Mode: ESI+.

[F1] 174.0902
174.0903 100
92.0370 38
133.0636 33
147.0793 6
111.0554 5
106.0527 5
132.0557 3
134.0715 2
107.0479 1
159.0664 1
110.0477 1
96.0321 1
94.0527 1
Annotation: Losses from the precursor: HCN to 147.0793. By mass alone: 132.0557 C7H6N3+. Retention 7.9 min.

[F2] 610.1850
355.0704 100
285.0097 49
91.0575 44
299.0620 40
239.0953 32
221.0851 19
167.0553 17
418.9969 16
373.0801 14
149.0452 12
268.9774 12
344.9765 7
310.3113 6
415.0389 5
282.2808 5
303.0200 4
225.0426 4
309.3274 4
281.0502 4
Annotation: Likely siloxane background ion. Retention 7.8 min.

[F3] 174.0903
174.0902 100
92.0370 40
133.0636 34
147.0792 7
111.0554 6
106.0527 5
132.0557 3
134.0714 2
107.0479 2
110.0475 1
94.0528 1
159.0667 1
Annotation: Losses from the precursor: HCN to 147.0792. By mass alone: 134.0714 C7H8N3+, 132.0557 C7H6N3+. Retention 8.0 min.

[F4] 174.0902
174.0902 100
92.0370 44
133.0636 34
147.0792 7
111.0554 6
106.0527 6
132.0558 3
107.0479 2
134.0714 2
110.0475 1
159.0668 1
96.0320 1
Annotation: Losses from the precursor: HCN to 147.0792. Retention 7.8 min.

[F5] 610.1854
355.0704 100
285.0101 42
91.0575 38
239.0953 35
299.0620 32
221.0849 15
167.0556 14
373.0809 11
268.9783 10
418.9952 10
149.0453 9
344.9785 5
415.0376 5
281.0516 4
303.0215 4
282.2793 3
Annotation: Likely siloxane background ion. Retention 7.9 min.

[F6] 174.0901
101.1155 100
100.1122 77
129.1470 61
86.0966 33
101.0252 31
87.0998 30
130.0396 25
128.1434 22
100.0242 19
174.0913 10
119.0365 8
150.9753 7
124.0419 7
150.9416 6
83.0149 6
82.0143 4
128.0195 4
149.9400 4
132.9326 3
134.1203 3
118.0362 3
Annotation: By mass alone: 130.0396 C7H4N3+, 100.1122 C6H14N+, 86.0966 C5H12N+. Often a marker: 86.0966 (leucine or isoleucine immonium); isomers are possible. Retention 8.1 min.

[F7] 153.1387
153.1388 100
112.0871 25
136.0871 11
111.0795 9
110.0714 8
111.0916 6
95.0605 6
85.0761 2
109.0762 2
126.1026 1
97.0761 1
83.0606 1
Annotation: Losses from the precursor: C3H6 to 111.0916. Ion formula probably C9H17N2+. This spectrum alone may not be enough to confirm it. Retention 7.9 min.

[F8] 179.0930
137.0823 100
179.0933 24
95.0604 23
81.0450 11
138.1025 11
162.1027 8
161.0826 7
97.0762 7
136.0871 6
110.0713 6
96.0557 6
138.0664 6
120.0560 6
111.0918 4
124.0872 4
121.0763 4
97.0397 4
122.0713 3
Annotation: Losses from the precursor: C2H2O to 137.0823. Assigned ions: 137.0823 C6H9N4+, 95.0604 C5H7N2+. C8H11N4O+; most likely C8H10N4O as [M+H]+. No structure assigned. Retention 7.8 min.

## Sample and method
MS platform: Q Exactive
Study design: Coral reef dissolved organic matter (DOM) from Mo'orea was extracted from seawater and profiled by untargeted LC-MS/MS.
Method: Q Exactive LC-MS/MS, PPL extract
Run type: blank
Project: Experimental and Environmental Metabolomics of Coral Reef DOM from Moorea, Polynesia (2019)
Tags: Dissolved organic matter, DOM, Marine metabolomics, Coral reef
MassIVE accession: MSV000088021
